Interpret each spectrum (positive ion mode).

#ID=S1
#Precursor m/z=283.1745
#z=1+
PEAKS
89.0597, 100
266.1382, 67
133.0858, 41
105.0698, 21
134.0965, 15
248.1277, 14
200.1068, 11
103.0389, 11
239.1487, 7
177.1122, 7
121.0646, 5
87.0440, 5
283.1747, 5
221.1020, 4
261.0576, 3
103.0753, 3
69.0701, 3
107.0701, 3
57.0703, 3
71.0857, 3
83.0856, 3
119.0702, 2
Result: Likely Hexaethylene glycol, OCCOCCOCCOCCOCCOCCO (C12H26O7, [M+H]+). Class: Organooxygen compounds. Eluted at 55 s.
Possible structures for C12H26O7 [M+H]+ (probability): Hexaethylene glycol, OCCOCCOCCOCCOCCOCCO 78% | other 22%
Assigned peaks: 283.1747: C12H27O7+ (precursor) | 239.1487: C10H23O6+ | 177.1122: C8H17O4+ from *CCOCCOCCOCCO | 121.0646: C8H9O+ | 105.0698: C8H9+ | 103.0389: C4H7O3+ | 89.0597: C4H9O2+ from *CCOCCO | 87.0440: C4H7O2+

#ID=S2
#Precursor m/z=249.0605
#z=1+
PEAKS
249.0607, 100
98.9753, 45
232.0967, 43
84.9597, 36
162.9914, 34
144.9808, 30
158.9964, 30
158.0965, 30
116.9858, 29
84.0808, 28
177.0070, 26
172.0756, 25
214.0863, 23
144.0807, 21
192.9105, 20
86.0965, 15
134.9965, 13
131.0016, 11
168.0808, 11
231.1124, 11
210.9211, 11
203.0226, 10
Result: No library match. No formula scored well. Eluted at 58 s.

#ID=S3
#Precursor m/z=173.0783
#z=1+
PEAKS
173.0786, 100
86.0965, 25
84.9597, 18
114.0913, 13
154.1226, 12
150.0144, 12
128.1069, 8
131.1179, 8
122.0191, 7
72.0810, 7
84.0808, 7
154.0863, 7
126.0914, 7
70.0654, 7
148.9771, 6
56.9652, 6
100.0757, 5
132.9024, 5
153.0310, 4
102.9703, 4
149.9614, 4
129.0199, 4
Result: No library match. No formula scored well. Fragments with one fitting formula: 100.0757 C5H10NO+, 70.0654 C4H8N+. Eluted at 53 s.

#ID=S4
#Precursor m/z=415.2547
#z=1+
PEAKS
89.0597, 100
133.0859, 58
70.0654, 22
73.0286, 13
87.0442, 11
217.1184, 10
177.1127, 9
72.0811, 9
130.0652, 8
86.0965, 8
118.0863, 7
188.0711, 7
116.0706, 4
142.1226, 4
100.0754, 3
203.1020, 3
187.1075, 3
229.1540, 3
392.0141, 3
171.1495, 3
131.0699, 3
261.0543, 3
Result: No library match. Tentative formulas, best first: C19H35N4O6+ (97% of fragment height). Fragments with one fitting formula: 130.0652 C9H8N+, 118.0863 C5H12NO2+, 89.0597 C4H9O2+, 87.0442 C4H7O2+, 86.0965 C5H12N+, 73.0286 C3H5O2+, 72.0811 C4H10N+, 70.0654 C4H8N+. Eluted at 57 s.

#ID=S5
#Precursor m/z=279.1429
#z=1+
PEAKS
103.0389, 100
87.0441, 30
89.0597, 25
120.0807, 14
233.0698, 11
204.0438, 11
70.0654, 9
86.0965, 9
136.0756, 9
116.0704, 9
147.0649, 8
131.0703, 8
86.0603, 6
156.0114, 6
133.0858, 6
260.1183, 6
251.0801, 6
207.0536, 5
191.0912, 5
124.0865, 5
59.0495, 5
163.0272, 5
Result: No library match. Tentative formulas, best first: C12H23O7+ (45% of fragment height). Fragments with one fitting formula: 136.0756 C8H10NO+, 131.0703 C6H11O3+, 124.0865 C6H10N3+, 120.0807 C8H10N+, 116.0704 C5H10NO2+, 103.0389 C4H7O3+, 89.0597 C4H9O2+, 87.0441 C4H7O2+, 86.0965 C5H12N+, 86.0603 C4H8NO+, 70.0654 C4H8N+, 59.0495 C3H7O+. Eluted at 53 s.

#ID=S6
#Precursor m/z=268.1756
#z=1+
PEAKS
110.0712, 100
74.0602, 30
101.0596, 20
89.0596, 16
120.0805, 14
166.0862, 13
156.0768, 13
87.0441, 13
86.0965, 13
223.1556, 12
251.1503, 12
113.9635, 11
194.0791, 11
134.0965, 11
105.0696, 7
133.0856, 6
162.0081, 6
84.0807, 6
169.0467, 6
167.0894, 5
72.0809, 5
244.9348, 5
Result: Ion formula probably C11H26NO6+. The call may need more than this one scan. Eluted at 57 s.

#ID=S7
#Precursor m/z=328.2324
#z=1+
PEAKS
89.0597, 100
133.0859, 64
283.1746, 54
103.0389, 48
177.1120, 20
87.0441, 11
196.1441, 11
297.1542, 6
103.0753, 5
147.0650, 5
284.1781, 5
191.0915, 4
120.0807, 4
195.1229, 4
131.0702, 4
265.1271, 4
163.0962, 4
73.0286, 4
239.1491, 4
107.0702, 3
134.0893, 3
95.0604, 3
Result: C14H34NO7+; most likely C14H30O7 as [M+NH4]+. No structure assigned. Class: Organooxygen compounds. Eluted at 57 s.
Possible structures for C14H30O7 [M+NH4]+ (probability): CCOCCOCCOCCOCCOCCOCCO 38% | CCC(O)COCCOCCOCCOCCOCCO 4% | other 58%
Assigned peaks: 283.1746: C12H27O7+ | 177.1120: C8H17O4+ | 147.0650: C6H11O4+ | 103.0753: C5H11O2+ | 103.0389: C4H7O3+ | 89.0597: C4H9O2+ | 87.0441: C4H7O2+

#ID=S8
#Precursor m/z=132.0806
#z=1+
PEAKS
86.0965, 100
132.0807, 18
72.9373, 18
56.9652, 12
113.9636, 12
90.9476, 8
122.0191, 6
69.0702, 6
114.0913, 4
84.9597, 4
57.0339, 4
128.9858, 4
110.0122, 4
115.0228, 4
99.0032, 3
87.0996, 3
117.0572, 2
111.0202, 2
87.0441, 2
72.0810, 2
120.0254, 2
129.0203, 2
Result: Ion formula probably C9H10N+. This scan alone may not settle the call. Much of the strong signal is not assigned to this ion. Eluted at 53 s.

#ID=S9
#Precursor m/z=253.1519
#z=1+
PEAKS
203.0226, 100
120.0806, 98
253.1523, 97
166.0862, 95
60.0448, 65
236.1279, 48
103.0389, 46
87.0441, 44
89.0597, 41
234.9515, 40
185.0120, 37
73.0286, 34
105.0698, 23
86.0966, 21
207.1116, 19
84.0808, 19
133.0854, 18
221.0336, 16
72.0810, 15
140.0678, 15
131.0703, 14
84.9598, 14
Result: C11H22N2NaO3+; most likely C11H22N2O3 as [M+Na]+. No structure assigned. Class: Carboxylic acids and derivatives. This scan alone may not settle the call. Eluted at 58 s.
Assigned peaks: 253.1523: C11H22N2NaO3+ (precursor) | 166.0862: C9H12NO2+ | 140.0678: C5H11NNaO2+ | 131.0703: C6H11O3+ | 120.0806: C8H10N+ | 105.0698: C8H9+ | 103.0389: C4H7O3+ | 87.0441: C4H7O2+ | 86.0966: C5H12N+ | 84.0808: C5H10N+ | 73.0286: C3H5O2+ | 72.0810: C4H10N+ | 60.0448: C2H6NO+

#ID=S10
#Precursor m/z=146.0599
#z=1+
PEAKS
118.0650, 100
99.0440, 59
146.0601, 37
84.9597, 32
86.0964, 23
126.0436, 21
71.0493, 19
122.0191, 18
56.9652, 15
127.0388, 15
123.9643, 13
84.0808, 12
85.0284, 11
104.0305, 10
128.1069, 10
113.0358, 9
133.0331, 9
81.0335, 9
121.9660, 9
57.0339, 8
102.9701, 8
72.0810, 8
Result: The ion is C9H8NO+. Much of the strong signal is not assigned to this ion. Eluted at 54 s.

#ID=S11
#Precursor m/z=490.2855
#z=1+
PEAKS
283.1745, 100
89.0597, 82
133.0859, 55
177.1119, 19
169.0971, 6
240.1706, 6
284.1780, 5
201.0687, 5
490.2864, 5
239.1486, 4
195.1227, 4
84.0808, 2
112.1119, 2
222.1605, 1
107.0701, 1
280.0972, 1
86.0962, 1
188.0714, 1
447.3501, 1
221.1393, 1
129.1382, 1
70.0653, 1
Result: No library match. No formula scored well. Fragments with one fitting formula: 169.0971 C8H13N2O2+, 89.0597 C4H9O2+. Eluted at 53 s.

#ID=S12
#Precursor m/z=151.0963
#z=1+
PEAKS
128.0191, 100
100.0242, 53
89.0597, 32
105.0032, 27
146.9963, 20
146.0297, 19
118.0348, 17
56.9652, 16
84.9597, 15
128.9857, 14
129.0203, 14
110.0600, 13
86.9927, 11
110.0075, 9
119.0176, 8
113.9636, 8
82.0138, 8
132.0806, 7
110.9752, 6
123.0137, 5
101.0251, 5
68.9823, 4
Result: Ion formula probably C6H15O4+. This scan alone may not settle the call. Much of the strong signal is not assigned to this ion. Eluted at 56 s.

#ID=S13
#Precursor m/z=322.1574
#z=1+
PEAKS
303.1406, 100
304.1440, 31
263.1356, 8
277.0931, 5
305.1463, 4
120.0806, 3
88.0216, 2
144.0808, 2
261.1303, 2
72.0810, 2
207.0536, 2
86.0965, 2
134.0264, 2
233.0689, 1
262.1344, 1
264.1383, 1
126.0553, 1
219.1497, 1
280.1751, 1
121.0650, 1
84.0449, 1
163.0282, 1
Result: Ion formula probably C19H20N3O2+. Eluted at 56 s.

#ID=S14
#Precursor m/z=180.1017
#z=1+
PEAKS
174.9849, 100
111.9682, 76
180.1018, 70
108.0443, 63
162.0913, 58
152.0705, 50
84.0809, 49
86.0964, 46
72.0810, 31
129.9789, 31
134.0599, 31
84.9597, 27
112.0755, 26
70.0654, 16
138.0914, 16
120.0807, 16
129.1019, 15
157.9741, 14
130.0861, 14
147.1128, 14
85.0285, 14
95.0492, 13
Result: C10H14NO2+; most likely C10H13NO2 as [M+H]+. No structure assigned. Eluted at 55 s.
Possible structures for C10H13NO2 [M+H]+ (probability): phenacetin, CCOc1ccc(NC(C)=O)cc1 13% | other 87%
Assigned peaks: 180.1018: C10H14NO2+ (precursor) | 162.0913: C10H12NO+ | 152.0705: C8H10NO2+ | 138.0914: C8H12NO+ | 134.0599: C8H8NO+ | 130.0861: C6H12NO2+ | 120.0807: C8H10N+ | 112.0755: C6H10NO+ | 108.0443: C6H6NO+ | 95.0492: C6H7O+ | 85.0285: C4H5O2+ | 84.0809: C5H10N+ | 72.0810: C4H10N+ | 70.0654: C4H8N+

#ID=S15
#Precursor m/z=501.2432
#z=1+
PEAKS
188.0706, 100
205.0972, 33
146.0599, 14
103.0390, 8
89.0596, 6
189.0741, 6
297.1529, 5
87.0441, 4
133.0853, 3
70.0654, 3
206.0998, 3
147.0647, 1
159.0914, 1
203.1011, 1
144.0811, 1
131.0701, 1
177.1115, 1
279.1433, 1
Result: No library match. No formula scored well. Fragments with one fitting formula: 103.0390 C4H7O3+, 89.0596 C4H9O2+. Eluted at 53 s.

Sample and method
Organism or sample type: Homo sapiens
MS platform: Q Exactive
Study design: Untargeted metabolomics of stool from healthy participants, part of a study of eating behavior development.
Material: stool
Extract: ethanol-water (9:1)
Clinical group: healthy
Method: C18 RP-UHPLC, Q Exactive, positive mode
Dataset: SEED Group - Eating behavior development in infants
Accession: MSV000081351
